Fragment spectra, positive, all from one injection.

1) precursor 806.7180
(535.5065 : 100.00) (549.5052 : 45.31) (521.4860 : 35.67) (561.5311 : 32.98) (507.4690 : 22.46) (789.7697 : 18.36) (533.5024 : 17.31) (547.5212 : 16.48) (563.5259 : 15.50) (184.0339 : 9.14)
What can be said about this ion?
Ion formula C50H96NO6+; adduct and structure open. A better scan would help confirm this. Observed at 65.5 min.

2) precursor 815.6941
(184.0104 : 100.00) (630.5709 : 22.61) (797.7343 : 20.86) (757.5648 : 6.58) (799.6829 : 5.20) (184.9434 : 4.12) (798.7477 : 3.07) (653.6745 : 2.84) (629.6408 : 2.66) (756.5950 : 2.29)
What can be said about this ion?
Tentative composition C47H96N2O6P+. A better scan would help confirm this. Observed at 65.7 min.

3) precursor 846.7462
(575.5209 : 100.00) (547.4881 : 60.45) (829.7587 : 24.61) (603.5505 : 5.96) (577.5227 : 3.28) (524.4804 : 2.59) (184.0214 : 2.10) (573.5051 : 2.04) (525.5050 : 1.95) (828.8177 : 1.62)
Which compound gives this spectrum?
Tentative composition C53H100NO6+. Observed at 65.9 min.
Assigned peaks: 547.4881 C32H67O6+; 575.5209 C34H71O6+; 603.5505 C36H75O6+

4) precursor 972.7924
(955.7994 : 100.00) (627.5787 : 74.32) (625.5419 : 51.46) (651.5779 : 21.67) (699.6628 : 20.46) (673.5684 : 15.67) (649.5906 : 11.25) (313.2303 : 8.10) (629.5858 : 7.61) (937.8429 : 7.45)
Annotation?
Tentative composition C63H106NO6+. Observed at 65.9 min.

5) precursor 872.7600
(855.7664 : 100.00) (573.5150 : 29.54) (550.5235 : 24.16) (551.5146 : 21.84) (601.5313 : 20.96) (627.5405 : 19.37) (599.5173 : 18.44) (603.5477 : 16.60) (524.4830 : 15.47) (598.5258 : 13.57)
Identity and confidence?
Tentative composition C55H102NO6+. A better scan would help confirm this. Observed at 66.0 min.

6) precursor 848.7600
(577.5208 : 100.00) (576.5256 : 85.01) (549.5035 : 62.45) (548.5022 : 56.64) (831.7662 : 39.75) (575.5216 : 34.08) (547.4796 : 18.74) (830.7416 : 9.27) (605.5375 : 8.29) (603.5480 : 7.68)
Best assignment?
Tentative composition C53H102NO6+. A better scan would help confirm this. Observed at 66.0 min.

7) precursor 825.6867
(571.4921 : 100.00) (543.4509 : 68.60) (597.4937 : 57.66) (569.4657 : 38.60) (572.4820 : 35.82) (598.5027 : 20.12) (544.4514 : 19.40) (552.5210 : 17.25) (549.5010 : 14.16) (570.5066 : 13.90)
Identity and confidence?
Ion formula C51H94NaO6+; adduct and structure open. A better scan would help confirm this. Observed at 66.2 min.

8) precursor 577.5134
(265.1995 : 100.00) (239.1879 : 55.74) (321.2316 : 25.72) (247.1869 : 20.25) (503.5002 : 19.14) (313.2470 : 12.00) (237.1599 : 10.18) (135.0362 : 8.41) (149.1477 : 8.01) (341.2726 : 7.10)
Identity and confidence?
Tentative composition C37H69O4+. A better scan would help confirm this. Observed at 66.3 min.

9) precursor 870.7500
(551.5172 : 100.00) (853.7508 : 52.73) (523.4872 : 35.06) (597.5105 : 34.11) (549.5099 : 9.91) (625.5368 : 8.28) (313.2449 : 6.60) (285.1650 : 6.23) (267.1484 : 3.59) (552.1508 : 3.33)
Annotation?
Tentative composition C55H100NO6+. A better scan would help confirm this. Observed at 66.6 min.

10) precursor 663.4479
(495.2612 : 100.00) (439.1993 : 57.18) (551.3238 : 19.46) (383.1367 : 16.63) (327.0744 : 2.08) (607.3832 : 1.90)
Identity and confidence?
[M+H]+ of C42H63O4P; probably Tris(2,4-di-tert-butylphenyl)phosphate, CC(C)(C)c1ccc(OP(=O)(Oc2ccc(C(C)(C)C)cc2C(C)(C)C)Oc2ccc(C(C)(C)C)cc2C(C)(C)C)c(C(C)(C)C)c1 or a near isomer. Likely class: Organic phosphoric acids and derivatives. Observed at 66.8 min.
Ranked candidates for C42H63O4P [M+H]+: Tris(2,4-di-tert-butylphenyl)phosphate, CC(C)(C)c1ccc(OP(=O)(Oc2ccc(C(C)(C)C)cc2C(C)(C)C)Oc2ccc(C(C)(C)C)cc2C(C)(C)C)c(C(C)(C)C)c1: 0.43; tris(3,5-ditert-butylphenyl) phosphate, CC(C)(C)c1cc(OP(=O)(Oc2cc(C(C)(C)C)cc(C(C)(C)C)c2)Oc2cc(C(C)(C)C)cc(C(C)(C)C)c2)cc(C(C)(C)C)c1: 0.03; something else: 0.54
Assigned peaks: 383.1367 C22H24O4P+; 439.1993 C26H32O4P+; 495.2612 C30H40O4P+; 551.3238 C34H48O4P+

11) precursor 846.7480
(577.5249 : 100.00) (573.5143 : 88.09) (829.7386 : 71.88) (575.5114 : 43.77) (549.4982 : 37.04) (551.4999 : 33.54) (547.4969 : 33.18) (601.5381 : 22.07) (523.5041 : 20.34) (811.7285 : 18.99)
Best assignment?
Tentative composition C53H100NO6+. Observed at 67.0 min.

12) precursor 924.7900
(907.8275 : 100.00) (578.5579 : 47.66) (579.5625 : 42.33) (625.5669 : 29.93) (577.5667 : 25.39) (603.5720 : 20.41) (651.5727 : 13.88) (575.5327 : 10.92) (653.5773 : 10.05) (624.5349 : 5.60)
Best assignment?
Tentative composition C59H106NO6+. A better scan would help confirm this. Observed at 67.1 min.

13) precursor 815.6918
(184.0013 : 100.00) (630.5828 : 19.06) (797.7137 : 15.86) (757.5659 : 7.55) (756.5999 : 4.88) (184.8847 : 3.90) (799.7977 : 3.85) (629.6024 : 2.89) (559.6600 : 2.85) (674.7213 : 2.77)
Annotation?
Tentative composition C47H96N2O6P+. A better scan would help confirm this. Observed at 67.1 min.

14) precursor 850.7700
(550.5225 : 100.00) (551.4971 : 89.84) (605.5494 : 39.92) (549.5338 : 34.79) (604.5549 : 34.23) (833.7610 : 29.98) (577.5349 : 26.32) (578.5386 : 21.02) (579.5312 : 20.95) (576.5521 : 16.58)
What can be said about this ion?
Ion formula C53H102NO6+; adduct and structure open. The selected precursor is its M+2 isotope peak. Observed at 67.3 min.

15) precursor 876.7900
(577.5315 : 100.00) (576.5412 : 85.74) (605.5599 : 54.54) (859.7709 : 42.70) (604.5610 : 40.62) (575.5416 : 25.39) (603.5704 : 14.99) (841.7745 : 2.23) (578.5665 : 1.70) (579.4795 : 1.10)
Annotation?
Ion formula C55H106NO6+; adduct and structure open. A better scan would help confirm this. Observed at 67.4 min.

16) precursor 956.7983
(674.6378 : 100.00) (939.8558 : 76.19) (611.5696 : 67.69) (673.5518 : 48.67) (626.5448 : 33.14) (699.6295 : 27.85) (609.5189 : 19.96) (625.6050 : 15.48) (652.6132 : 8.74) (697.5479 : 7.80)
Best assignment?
Tentative composition C63H106NO5+. Observed at 67.4 min.
Ranked candidates for C63H105NO5 [M+H]+: CCC=CCC=CCC=CCC=CCC=CCCCCCC(=O)OC(CC=CCC=CCC=CCC=CCC=CCC)CC(=O)NC(CO)C(O)CCCCCCCCCCCCCCCCCC: 0.05; CCC=CCC=CCC=CCC=CCC=CCCCCCC(=O)OC(C=CCC=CCC=CCC=CCC=CCC)CC(=O)NC(CO)C(O)CCCCCCCCCCCCCCCCCCC: 0.03; CCC=CCC=CCC=CCC=CCC=CCCCC(CC(=O)NC(CO)C(O)CCCCCCCCCCCCCCCCC)OC(=O)CCCCCCCC=CC=CC=CC=CC=CCCC: 0.03; something else: 0.89
Assigned peaks: 609.5189 C41H69O3+; 611.5696 C42H75O2+; 626.5448 C41H72NO3+; 673.5518 C46H73O3+; 674.6378 C44H84NO3+; 697.5479 C48H73O3+

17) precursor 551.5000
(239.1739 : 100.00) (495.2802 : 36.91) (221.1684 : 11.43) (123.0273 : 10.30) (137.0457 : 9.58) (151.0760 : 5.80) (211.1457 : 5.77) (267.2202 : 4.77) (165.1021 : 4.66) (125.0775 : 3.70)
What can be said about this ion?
Tentative composition C36H63N4+. Observed at 68.0 min.

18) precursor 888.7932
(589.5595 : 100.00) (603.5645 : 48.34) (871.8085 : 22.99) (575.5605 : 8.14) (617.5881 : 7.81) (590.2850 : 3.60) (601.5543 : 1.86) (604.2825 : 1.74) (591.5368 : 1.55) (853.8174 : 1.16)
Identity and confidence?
Tentative composition C56H106NO6+. Observed at 68.1 min.

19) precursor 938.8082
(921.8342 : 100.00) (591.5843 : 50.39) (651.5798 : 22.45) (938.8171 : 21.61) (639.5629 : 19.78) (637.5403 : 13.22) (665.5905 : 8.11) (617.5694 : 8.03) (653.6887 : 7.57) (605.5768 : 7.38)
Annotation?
Ion formula C60H108NO6+; adduct and structure open. A better scan would help confirm this. Observed at 68.3 min.

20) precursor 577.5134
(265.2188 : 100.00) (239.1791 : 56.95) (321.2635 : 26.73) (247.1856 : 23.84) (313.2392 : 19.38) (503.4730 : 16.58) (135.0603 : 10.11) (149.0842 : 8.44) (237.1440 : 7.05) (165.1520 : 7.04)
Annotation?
Tentative composition C37H69O4+. A better scan would help confirm this. Observed at 68.4 min.

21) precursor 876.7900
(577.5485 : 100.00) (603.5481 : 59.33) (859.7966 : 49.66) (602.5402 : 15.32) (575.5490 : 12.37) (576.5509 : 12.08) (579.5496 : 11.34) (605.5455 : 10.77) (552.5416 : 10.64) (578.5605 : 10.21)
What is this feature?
Tentative composition C55H106NO6+. A better scan would help confirm this. Observed at 68.4 min.

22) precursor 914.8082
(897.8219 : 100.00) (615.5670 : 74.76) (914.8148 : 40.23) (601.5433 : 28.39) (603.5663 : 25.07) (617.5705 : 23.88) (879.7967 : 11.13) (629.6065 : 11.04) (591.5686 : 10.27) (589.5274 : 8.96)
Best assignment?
Tentative composition C58H108NO6+. Observed at 68.5 min.

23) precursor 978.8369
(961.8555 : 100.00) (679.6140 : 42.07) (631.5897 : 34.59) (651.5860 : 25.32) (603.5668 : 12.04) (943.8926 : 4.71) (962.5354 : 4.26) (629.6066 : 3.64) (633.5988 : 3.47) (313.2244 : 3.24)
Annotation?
Tentative composition C63H112NO6+. A better scan would help confirm this. Observed at 68.5 min.

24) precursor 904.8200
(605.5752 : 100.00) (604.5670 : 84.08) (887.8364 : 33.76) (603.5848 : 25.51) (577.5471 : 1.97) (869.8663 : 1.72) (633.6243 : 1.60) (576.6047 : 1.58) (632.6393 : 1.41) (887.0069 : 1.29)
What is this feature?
Tentative composition C57H108NO6+. The selected precursor is its M+2 isotope peak. Observed at 68.6 min.

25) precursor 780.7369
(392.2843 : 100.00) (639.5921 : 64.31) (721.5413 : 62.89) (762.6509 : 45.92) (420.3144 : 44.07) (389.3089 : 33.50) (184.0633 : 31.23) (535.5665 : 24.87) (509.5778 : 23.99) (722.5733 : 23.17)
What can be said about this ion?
Tentative composition C49H98NO5+. Observed at 68.6 min.

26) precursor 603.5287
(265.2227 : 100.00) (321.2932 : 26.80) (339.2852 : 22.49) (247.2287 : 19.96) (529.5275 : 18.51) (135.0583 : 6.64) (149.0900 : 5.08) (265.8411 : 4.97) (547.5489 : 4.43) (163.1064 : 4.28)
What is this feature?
Tentative composition C39H71O4+. A better scan would help confirm this. Some main peaks are unassigned, so the spectrum may be mixed. Observed at 68.7 min.

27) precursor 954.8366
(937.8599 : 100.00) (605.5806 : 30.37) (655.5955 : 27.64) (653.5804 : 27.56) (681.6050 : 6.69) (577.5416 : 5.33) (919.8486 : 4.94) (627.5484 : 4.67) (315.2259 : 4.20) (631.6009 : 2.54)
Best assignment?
Tentative composition C61H112NO6+. A better scan would help confirm this. Some main peaks are unassigned, so the spectrum may be mixed. Observed at 69.6 min.

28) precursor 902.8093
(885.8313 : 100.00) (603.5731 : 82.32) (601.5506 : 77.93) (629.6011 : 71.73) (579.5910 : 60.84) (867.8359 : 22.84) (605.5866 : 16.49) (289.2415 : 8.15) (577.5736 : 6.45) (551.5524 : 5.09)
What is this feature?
Tentative composition C57H108NO6+. Observed at 69.7 min.

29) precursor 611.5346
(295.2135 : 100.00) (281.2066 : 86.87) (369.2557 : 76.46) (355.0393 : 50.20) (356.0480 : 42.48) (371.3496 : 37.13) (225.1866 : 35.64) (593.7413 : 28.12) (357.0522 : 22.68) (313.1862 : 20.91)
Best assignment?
Unknown. Observed at 69.7 min.

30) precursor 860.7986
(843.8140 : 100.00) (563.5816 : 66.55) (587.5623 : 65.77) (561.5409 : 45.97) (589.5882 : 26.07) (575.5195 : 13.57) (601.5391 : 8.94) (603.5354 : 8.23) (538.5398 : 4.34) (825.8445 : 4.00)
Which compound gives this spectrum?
Tentative composition C55H106NO5+. A better scan would help confirm this. Observed at 69.9 min.

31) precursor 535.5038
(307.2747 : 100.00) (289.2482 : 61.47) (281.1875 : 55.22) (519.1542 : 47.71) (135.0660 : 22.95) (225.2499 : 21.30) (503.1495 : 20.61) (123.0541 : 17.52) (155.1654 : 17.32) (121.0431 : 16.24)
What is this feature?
By mass alone: 123.0541 C6H7N2O+. Observed at 69.9 min.

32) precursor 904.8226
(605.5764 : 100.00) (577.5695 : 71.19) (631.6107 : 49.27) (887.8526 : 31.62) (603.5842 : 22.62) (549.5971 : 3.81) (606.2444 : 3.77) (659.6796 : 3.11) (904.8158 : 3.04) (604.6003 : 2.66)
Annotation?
Tentative composition C57H110NO6+. A better scan would help confirm this. Observed at 69.9 min.

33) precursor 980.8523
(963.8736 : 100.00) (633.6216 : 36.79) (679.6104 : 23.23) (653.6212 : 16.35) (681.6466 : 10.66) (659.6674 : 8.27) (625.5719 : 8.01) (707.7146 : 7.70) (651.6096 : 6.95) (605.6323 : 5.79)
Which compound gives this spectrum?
Tentative composition C63H114NO6+. A better scan would help confirm this. Some main peaks are unassigned, so the spectrum may be mixed. Observed at 70.0 min.

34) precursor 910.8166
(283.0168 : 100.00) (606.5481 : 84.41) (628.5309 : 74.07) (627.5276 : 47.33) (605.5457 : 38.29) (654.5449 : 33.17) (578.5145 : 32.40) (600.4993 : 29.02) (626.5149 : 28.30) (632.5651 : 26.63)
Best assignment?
Tentative composition C59H108NO5+. A better scan would help confirm this. Observed at 70.1 min.

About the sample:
Source: Homo sapiens
Acquired on: LTQ Orbitrap Velos
Preparation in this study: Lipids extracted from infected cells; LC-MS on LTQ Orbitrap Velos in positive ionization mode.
Run details: dose: MOI 5; treatment: icSARS-CoV delta ORF6 mutant infection; strain: 2B4; time: 48 h post-infection; method: lipidomics, positive ionization, LTQ Orbitrap Velos; material: cells
Study: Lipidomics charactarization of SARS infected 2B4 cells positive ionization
Tags: proteomics
MassIVE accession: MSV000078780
